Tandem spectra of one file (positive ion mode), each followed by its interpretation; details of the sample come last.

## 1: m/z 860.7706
mz:561.5903 ab:639
mz:563.5425 ab:1000 C37H71O3+
mz:573.5768 ab:95
mz:575.5620 ab:493
mz:577.5831 ab:59
mz:587.5802 ab:690 C40H75O2+
mz:589.5806 ab:182
mz:601.5809 ab:821
mz:603.5917 ab:24
mz:825.8051 ab:130
mz:843.8302 ab:853
What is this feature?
Best ion formula, uncertain: C54H102NO6+. This scan alone may not settle the call. Observed at 27.5 min.

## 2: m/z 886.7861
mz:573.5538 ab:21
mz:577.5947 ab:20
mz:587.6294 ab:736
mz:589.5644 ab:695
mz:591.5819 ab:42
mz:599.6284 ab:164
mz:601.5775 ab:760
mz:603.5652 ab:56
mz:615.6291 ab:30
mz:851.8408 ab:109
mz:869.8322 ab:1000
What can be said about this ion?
Best ion formula, uncertain: C56H104NO6+. Observed at 27.5 min.

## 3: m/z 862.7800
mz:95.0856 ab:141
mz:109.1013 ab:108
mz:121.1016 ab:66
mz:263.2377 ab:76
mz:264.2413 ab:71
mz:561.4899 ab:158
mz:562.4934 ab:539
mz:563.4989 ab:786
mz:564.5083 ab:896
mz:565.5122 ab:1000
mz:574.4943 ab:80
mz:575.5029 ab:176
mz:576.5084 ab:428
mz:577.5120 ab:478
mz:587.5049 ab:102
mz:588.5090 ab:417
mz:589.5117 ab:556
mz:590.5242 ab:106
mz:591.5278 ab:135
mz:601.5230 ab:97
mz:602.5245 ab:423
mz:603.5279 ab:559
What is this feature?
Best ion formula, uncertain: C54H102NO6+. The selected precursor is its M+2 isotope peak. Observed at 27.5 min.

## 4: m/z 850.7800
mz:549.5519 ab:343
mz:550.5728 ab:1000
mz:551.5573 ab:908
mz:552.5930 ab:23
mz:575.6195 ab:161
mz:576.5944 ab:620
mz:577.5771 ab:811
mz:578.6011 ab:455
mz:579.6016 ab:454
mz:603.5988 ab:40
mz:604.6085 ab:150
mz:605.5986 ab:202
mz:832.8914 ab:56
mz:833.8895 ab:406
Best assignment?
Best ion formula, uncertain: C53H102NO6+. The selected precursor is its M+2 isotope peak. Observed at 27.7 min.

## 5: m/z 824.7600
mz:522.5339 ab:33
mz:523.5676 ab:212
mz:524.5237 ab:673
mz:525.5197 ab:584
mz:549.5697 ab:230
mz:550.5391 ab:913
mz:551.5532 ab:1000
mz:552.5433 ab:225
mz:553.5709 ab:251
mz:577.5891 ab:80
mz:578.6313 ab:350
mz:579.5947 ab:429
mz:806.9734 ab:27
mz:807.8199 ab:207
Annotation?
Best ion formula, uncertain: C51H100NO6+. The selected precursor is its M+2 isotope peak. Observed at 27.7 min.

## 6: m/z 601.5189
mz:93.0699 ab:91 C7H9+
mz:95.0855 ab:400 C7H11+
mz:97.1012 ab:124 C7H13+
mz:107.0857 ab:95 C8H11+
mz:109.1014 ab:269 C8H13+
mz:111.1170 ab:62 C8H15+
mz:121.1015 ab:217 C9H13+
mz:123.1171 ab:171 C9H15+
mz:133.1015 ab:65 C10H13+
mz:135.1172 ab:211 C10H15+
mz:137.1329 ab:78 C10H17+
mz:149.1330 ab:130 C11H17+
mz:151.1486 ab:59 C11H19+
mz:161.1330 ab:62 C12H17+
mz:163.1487 ab:78 C12H19+
mz:175.1487 ab:54 C13H19+
mz:245.2273 ab:65 C18H29+
mz:247.2427 ab:82 C18H31+
mz:263.2378 ab:190 C18H31O+
mz:265.2533 ab:154 C18H33O+
mz:545.4946 ab:69 C36H65O3+ (loss of C3H4O)
mz:601.5208 ab:1000 C39H69O4+ (precursor)
Annotation?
Likely formula C39H70O5 ([M+H-H2O]+, ion C39H69O4+). Observed at 27.7 min.

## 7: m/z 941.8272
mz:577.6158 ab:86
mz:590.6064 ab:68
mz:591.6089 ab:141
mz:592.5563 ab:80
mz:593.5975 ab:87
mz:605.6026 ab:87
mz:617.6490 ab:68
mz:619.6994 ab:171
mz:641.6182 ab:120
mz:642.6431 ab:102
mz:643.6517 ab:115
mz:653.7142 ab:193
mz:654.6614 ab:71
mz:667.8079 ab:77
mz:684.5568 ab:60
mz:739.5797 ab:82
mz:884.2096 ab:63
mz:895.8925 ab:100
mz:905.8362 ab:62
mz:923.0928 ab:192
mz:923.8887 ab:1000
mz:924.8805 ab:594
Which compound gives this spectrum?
The ion is C59H109N2O6+. Another ion of the same compound would help confirm this. Observed at 27.8 min.

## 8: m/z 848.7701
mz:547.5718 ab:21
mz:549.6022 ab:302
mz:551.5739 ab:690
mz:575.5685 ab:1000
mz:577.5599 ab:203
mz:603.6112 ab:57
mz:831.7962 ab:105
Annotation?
The ion is C53H102NO6+. This scan alone may not settle the call. Observed at 27.8 min.

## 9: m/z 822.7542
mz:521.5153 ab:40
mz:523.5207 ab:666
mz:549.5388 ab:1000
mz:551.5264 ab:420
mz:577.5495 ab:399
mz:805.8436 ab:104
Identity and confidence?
Best ion formula, uncertain: C51H100NO6+. This scan alone may not settle the call. Much of the strong signal is not assigned to this ion. Observed at 27.8 min.

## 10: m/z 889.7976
mz:551.3788 ab:110
mz:577.5493 ab:80
mz:579.4155 ab:93
mz:589.5166 ab:476 C33H69N2O6+
mz:590.5206 ab:652
mz:591.5291 ab:200 C33H71N2O6+
mz:592.5917 ab:812
mz:601.4378 ab:672
mz:602.5745 ab:1000 C36H76NO5+
mz:604.5206 ab:159 C37H68N2O4+•
mz:605.6223 ab:91 C41H81O2+
mz:607.4605 ab:306
mz:609.5728 ab:348
mz:613.6563 ab:132
mz:616.8030 ab:76
mz:623.4980 ab:73 C36H67N2O6+
mz:645.5058 ab:73
mz:774.9672 ab:112
mz:843.4514 ab:78
mz:854.6782 ab:80
mz:871.7526 ab:282
mz:872.8404 ab:901
Which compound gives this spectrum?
Best ion formula, uncertain: C55H105N2O6+. Another ion of the same compound would help confirm this. Observed at 27.8 min.

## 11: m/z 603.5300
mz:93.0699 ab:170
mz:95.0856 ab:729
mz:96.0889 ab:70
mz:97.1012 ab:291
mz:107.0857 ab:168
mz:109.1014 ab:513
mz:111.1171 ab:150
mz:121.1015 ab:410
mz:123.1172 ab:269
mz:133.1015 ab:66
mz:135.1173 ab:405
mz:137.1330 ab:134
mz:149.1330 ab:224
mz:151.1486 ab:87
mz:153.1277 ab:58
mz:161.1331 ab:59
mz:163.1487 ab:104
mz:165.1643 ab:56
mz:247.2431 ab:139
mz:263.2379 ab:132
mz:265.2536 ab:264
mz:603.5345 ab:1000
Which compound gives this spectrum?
Small ions: 165.1643 C12H21+, 163.1487 C12H19+, 161.1331 C12H17+, 153.1277 C10H17O+, 151.1486 C11H19+, 149.1330 C11H17+, 137.1330 C10H17+, 135.1173 C10H15+, 133.1015 C10H13+, 123.1172 C9H15+, 121.1015 C9H13+, 111.1171 C8H15+, 109.1014 C8H13+, 107.0857 C8H11+, 97.1012 C7H13+, 95.0856 C7H11+, 93.0699 C7H9+. Candidate ion formulas, none certain: C34H71N2O6+ 0.48. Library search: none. Observed at 27.9 min.

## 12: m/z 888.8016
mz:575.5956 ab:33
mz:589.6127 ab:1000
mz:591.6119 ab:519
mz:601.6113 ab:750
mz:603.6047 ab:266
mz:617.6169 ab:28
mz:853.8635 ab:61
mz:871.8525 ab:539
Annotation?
The ion is C56H106NO6+. This scan alone may not settle the call. Observed at 27.9 min.

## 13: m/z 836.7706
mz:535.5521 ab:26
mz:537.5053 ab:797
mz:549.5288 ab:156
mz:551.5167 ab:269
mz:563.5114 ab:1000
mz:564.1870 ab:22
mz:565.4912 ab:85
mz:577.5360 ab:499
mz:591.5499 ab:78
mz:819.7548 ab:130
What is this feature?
Best ion formula, uncertain: C52H102NO6+. This scan alone may not settle the call. Observed at 27.9 min.

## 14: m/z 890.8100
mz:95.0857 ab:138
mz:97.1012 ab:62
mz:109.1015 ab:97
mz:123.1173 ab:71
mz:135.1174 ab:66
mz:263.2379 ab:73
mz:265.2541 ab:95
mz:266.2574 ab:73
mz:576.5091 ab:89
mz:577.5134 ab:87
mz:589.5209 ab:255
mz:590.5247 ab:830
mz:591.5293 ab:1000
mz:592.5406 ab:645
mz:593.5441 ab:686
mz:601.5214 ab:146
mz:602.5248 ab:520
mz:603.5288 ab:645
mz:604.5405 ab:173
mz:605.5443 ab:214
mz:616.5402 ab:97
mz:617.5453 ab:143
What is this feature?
Best ion formula, uncertain: C56H106NO6+. The selected precursor is its M+2 isotope peak. Observed at 28.0 min.

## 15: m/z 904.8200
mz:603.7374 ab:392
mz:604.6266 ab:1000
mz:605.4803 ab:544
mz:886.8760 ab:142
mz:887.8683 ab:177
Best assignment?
Best ion formula, uncertain: C57H108NO6+. The selected precursor is its M+2 isotope peak. Observed at 28.2 min.

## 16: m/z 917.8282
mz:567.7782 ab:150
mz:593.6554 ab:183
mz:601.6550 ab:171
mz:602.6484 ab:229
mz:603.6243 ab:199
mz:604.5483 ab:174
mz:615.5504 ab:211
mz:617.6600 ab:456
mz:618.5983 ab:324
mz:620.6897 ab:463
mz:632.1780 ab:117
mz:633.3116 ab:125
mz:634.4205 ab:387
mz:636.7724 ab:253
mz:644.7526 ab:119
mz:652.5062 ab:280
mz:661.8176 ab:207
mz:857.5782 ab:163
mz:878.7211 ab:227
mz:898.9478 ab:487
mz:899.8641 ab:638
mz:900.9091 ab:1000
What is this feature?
Best ion formula, uncertain: C57H109N2O6+. Another ion of the same compound would help confirm this. Observed at 28.2 min.

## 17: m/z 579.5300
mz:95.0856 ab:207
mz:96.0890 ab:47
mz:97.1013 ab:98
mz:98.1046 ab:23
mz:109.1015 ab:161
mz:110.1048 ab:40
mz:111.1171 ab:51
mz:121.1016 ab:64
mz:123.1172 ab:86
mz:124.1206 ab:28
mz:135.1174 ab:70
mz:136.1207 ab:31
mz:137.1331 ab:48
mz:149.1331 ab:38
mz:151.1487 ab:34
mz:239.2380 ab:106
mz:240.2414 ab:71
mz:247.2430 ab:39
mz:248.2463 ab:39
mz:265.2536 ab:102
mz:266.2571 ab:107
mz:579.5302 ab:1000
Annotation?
Small ions: 151.1487 C11H19+, 149.1331 C11H17+, 137.1331 C10H17+, 135.1174 C10H15+, 123.1172 C9H15+, 121.1016 C9H13+, 111.1171 C8H15+, 109.1015 C8H13+, 97.1013 C7H13+, 95.0856 C7H11+. Formula: undetermined. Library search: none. Observed at 28.2 min.

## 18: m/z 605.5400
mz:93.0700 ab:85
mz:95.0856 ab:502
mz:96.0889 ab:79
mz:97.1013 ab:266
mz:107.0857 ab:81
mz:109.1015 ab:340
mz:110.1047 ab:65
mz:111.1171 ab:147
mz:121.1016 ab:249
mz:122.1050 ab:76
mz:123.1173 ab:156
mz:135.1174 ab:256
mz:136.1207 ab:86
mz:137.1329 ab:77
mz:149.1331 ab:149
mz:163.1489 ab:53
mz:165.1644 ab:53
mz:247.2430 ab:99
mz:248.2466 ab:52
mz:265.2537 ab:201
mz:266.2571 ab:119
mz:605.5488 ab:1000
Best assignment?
Small ions: 165.1644 C12H21+, 163.1489 C12H19+, 149.1331 C11H17+, 137.1329 C10H17+, 135.1174 C10H15+, 123.1173 C9H15+, 121.1016 C9H13+, 111.1171 C8H15+, 109.1015 C8H13+, 107.0857 C8H11+, 97.1013 C7H13+, 95.0856 C7H11+, 93.0700 C7H9+. Candidate ion formulas, none certain: C41H69N2O+ 0.14. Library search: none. Observed at 28.2 min.

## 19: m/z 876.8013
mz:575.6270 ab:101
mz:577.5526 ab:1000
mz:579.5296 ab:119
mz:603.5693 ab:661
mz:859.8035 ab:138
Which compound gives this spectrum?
The ion is C55H106NO6+. This scan alone may not settle the call. Observed at 28.3 min.

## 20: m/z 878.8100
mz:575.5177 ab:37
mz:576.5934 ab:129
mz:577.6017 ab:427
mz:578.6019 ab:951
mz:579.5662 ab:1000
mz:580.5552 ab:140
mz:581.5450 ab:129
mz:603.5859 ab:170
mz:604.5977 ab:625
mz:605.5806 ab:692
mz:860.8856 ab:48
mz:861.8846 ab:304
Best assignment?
Best ion formula, uncertain: C55H106NO6+. The selected precursor is its M+2 isotope peak. Observed at 28.3 min.

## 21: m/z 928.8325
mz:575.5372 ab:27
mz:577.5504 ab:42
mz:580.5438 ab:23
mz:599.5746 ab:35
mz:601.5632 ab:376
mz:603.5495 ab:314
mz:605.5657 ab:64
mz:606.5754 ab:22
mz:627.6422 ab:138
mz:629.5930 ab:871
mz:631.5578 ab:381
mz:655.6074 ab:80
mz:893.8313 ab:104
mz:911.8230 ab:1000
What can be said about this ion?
Best ion formula, uncertain: C59H110NO6+. Observed at 28.3 min.

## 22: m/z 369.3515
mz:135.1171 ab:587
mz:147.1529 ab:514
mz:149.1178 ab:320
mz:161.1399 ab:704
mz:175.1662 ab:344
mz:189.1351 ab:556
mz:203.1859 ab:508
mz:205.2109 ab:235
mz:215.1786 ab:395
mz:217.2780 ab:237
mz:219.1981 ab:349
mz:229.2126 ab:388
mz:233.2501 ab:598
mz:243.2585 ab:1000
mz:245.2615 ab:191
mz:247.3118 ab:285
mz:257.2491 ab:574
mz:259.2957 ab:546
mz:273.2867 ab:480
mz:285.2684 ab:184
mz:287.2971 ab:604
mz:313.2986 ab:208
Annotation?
Best ion formula, uncertain: C27H45+. This scan alone may not settle the call. Much of the strong signal is not assigned to this ion. Observed at 28.3 min.

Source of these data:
Mass spectrometer: LTQ Velos ETD
Run type: pooled QC
Method: LC-MS/MS lipidomics positive mode
Title: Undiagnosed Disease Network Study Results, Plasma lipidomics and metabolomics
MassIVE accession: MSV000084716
